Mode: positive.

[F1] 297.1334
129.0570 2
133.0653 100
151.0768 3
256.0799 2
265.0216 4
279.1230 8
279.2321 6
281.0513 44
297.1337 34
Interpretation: Tentative composition C15H21O6+. Possibly formed in the source. Elutes at 1136 s.
Peaks:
  297.1337 C15H21O6+ (precursor)
  279.1230 C15H19O5+ loss of H2O
  133.0653 C9H9O+

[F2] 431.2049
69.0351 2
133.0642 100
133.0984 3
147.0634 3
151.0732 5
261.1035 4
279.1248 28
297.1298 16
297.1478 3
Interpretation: Likely formula C24H30O7 ([M+H]+, ion C24H31O7+). Likely class: Benzene and substituted derivatives. Elutes at 1165 s.
Peaks:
  297.1298 C22H17O+
  279.1248 C15H19O5+
  133.0642 C9H9O+

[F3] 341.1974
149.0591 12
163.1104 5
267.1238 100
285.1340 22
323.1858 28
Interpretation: Likely formula C18H28O6 ([M+H]+, ion C18H29O6+). A better scan would help confirm this. Elutes at 1134 s.
Peaks:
  323.1858 C18H27O5+ loss of H2O
  285.1340 C14H21O6+ loss of C4H8
  267.1238 C14H19O5+ loss of C4H10O
  163.1104 C11H15O+
  149.0591 C9H9O2+
Possible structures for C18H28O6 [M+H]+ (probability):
  CC(C)(C)c1cc(CCC(=O)OCC(CO)(CO)CO)ccc1O (in silico) (17%)
  not listed (83%)

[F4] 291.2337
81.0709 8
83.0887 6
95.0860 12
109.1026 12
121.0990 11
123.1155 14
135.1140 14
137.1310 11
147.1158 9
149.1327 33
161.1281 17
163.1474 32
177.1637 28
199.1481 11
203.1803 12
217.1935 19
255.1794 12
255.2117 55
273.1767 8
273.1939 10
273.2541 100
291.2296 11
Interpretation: The ion is C19H31O2+. A better scan would help confirm this. Elutes at 1159 s.
Peaks:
  291.2296 C19H31O2+ (precursor)
  255.2117 C19H27+ loss of 2 H2O
  217.1935 C16H25+ loss of C3H6O2
  203.1803 C15H23+ loss of C4H8O2
  177.1637 C13H21+
  163.1474 C12H19+
  149.1327 C11H17+
  147.1158 C11H15+
  137.1310 C10H17+
  123.1155 C9H15+
  109.1026 C8H13+
  95.0860 C7H11+
  81.0709 C6H9+
Possible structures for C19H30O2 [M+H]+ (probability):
  androst-5-en-3beta,17beta-diol, CC12CCC(O)CC1=CCC1C2CCC2(C)C(O)CCC12 (23%)
  CC1CC=C(O)C=CCCC2C1CCC1(C)C(O)CCC21 (6%)
  CC1C=C2CC(O)CCC2C2CCC3(C)C(O)CCC3C12 (6%)
  not listed (65%)

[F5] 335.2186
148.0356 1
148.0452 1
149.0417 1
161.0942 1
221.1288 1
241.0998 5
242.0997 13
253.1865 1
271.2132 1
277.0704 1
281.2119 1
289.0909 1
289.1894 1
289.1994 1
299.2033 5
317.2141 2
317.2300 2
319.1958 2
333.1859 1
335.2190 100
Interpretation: Tentative composition C20H31O4+. A better scan would help confirm this. Elutes at 1102 s.

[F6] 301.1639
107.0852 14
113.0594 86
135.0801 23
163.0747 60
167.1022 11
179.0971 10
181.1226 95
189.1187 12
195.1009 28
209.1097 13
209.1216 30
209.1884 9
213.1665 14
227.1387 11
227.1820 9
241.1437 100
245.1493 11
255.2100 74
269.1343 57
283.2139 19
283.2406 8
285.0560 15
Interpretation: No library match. Formula: undetermined. Mass differences fit C2H4O2 to 241.1437. Elutes at 1144 s.

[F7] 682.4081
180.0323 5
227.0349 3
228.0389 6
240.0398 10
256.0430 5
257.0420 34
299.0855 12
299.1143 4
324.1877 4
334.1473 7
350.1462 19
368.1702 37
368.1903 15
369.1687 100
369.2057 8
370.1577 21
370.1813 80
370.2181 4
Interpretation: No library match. Tentative formulas, best first: C36H61NO9P+, score 0.20. Elutes at 1159 s.

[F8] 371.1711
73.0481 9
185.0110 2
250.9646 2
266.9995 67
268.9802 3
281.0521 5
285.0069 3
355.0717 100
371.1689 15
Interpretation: Likely siloxane background ion. Elutes at 1146 s.

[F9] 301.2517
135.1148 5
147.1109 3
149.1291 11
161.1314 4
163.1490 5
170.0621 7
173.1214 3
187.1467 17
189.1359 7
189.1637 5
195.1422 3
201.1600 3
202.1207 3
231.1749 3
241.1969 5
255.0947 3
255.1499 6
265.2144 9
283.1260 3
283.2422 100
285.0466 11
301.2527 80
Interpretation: Likely formula C21H32O ([M+H]+, ion C21H33O+). Elutes at 1104 s.
Peaks:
  301.2527 C21H33O+ (precursor)
  283.2422 C21H31+ loss of H2O
  241.1969 C18H25+ loss of C3H8O
  189.1637 C14H21+
  187.1467 C14H19+
  163.1490 C12H19+
  161.1314 C12H17+
Possible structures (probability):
  5alpha-Pregn-2-en-20-one, CC(=O)C1CCC2C3CCC4CC=CCC4(C)C3CCC12C as [M+H]+ (14%)
  3alpha-hydroxy-5alpha-pregnan-20-one, CC(=O)C1CCC2C3CCC4CC(O)CCC4(C)C3CCC12C as [M+H-H2O]+ (13%)
  CCC1CC2C3CCC(=O)C3(C)CCC2C2(C)CCCC=C12 as [M+H]+ (10%)
  C=C(C)C1CCC(C)=CC1C1=CC=C(CCCCC)CC1O as [M+H]+ (9%)
  not listed (54%)

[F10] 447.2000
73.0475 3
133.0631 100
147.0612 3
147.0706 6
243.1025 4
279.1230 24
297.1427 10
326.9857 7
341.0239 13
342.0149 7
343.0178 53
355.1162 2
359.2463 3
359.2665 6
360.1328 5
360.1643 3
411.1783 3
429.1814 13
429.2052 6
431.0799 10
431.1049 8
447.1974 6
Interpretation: Likely formula C24H30O8 ([M+H]+, ion C24H31O8+). Elutes at 1103 s.
Peaks:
  447.1974 C24H31O8+ (precursor)
  279.1230 C15H19O5+
  133.0631 C9H9O+

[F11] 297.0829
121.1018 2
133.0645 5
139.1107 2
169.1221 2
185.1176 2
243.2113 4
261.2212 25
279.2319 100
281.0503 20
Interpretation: Likely siloxane background ion. A better scan would help confirm this. Elutes at 1168 s.

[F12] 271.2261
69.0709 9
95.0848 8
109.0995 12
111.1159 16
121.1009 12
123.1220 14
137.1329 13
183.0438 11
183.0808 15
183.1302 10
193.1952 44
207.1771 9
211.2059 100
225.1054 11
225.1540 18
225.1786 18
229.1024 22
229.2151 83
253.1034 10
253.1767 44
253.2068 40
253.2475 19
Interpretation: Tentative composition C16H31O3+. Elutes at 1120 s.
Peaks:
  229.2151 C14H29O2+ loss of C2H2O
  211.2059 C14H27O+ loss of C2H4O2
  193.1952 C14H25+ loss of C2H6O3
  137.1329 C10H17+
  121.1009 C9H13+
  111.1159 C8H15+
  109.0995 C8H13+
  95.0848 C7H11+
  69.0709 C5H9+
Possible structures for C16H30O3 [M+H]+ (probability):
  8-oxotetradecan-6-yl acetate, CCCCCCC(=O)CC(CCCCC)OC(C)=O (6%)
  [(1S)-1-[(2S,5S)-5-butyloxolan-2-yl]hexyl] acetate, CCCCCC(OC(C)=O)C1CCC(CCCC)O1 (4%)
  not listed (90%)

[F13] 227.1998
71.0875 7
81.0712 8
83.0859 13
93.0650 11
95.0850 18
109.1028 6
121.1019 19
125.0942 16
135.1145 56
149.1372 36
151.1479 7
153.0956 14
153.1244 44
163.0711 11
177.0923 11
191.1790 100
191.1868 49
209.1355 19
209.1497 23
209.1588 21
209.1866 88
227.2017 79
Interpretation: Likely formula C14H26O2 ([M+H]+, ion C14H27O2+). Elutes at 1157 s.

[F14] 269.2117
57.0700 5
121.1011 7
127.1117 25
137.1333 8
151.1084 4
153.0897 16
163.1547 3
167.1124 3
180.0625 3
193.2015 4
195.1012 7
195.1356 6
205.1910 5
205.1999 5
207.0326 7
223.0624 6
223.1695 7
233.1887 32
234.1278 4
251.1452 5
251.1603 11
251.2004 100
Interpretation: Tentative composition C16H29O3+. Elutes at 1119 s.
Peaks:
  251.2004 C16H27O2+ loss of H2O
  233.1887 C16H25O+ loss of 2 H2O
  223.1695 C14H23O2+ loss of C2H6O
  153.0897 C9H13O2+
  137.1333 C10H17+
  127.1117 C8H15O+
  121.1011 C9H13+
  57.0700 C4H9+

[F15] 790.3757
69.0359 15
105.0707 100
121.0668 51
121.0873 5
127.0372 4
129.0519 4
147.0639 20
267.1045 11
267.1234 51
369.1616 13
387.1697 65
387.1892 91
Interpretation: Tentative composition C44H56NO12+. Another ion of the same compound would help confirm this. Elutes at 1130 s.
Peaks:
  369.1616 C29H21+
  267.1234 C14H19O5+
  147.0639 C6H11O4+
  121.0873 C5H13O3+
  121.0668 C8H9O+
  105.0707 C8H9+

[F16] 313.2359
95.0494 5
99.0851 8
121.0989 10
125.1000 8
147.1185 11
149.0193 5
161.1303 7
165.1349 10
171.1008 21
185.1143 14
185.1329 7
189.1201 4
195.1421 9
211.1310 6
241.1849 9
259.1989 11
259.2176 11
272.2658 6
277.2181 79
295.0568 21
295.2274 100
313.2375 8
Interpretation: Likely formula C18H32O4 ([M+H]+, ion C18H33O4+). Elutes at 1165 s.
Peaks:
  313.2375 C18H33O4+ (precursor)
  295.2274 C18H31O3+ loss of H2O
  277.2181 C18H29O2+ loss of 2 H2O
  211.1310 C12H19O3+
  171.1008 C9H15O3+
  147.1185 C11H15+
  95.0494 C6H7O+

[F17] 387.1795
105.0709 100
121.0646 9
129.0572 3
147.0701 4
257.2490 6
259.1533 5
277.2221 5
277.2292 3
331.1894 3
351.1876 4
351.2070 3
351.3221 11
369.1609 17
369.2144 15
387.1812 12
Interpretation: Likely formula C22H26O6 ([M+H]+, ion C22H27O6+). A better scan would help confirm this. Elutes at 1110 s.
Peaks:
  387.1812 C22H27O6+ (precursor)
  121.0646 C8H9O+
  105.0709 C8H9+
Possible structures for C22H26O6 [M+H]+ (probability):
  Cc1ccc(C2OC3COC(c4ccc(C)cc4)OC3C(C(O)CO)O2)cc1 (24%)
  Cc1cccc(C2OC3COC(c4cccc(C)c4)OC3C(C(O)CO)O2)c1 (4%)
  Cc1ccc(C2OC3COC(c4ccccc4C)OC3C(C(O)CO)O2)cc1 (3%)
  Cc1ccccc1C1OC2COC(c3ccccc3C)OC2C(C(O)CO)O1 (3%)
  not listed (66%)

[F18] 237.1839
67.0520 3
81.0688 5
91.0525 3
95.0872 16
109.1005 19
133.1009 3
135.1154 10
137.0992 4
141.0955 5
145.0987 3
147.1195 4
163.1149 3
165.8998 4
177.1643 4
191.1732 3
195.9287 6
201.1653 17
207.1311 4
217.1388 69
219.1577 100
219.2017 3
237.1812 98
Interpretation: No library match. Formula: undetermined. Mass differences fit 2 H2O to 201.1653. Fragments with one fitting formula: 95.0872 C7H11+. Elutes at 1116 s.

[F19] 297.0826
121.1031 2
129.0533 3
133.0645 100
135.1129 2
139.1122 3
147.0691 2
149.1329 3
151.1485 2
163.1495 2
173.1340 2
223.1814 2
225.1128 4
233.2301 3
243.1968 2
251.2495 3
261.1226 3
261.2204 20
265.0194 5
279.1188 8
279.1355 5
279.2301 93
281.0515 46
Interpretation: Likely metal adduct ion. A better scan would help confirm this. Elutes at 1163 s.

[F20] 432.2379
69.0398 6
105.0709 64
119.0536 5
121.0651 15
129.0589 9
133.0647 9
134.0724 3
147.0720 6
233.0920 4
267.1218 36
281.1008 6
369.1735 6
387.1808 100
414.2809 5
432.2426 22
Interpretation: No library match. Tentative formulas, best first: C24H34NO6+, score 0.53. Under C24H34NO6+: fragment formulas: 387.1808 C22H27O6+, 369.1735 C22H25O5+, 281.1008 C14H17O6+, 267.1218 C14H19O5+, 133.0647 C9H9O+, 121.0651 C8H9O+, 105.0709 C8H9+. Mass differences fit C2H7N to 387.1808. Elutes at 1130 s.

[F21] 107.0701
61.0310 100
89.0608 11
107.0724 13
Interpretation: Likely formula C4H10O3 ([M+H]+, ion C4H11O3+). Much of the strong signal is not assigned to this ion. Elutes at 1166 s.

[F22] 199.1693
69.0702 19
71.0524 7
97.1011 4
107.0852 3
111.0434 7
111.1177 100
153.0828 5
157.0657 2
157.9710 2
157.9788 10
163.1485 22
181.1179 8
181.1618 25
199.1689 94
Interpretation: Likely formula C12H22O2 ([M+H]+, ion C12H23O2+). Elutes at 1154 s.
Peaks:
  199.1689 C12H23O2+ (precursor)
  163.1485 C12H19+ loss of 2 H2O
  111.1177 C8H15+ loss of C4H8O2
  97.1011 C7H13+
  69.0702 C5H9+

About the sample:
MS platform: TripleTOF 5600
Preparation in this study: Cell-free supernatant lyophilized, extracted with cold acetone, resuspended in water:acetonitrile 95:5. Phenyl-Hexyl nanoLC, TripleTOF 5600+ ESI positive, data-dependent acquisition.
Sample metadata: run type: medium control; material: culture medium; treatment: 1 M NaCl (optimal); method: TripleTOF 5600+ positive, Phenyl-Hexyl nanoLC
Dataset: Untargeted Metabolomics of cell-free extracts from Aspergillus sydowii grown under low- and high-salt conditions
Keywords: untargeted metabolomics, exometabolome, aspergillus
Repository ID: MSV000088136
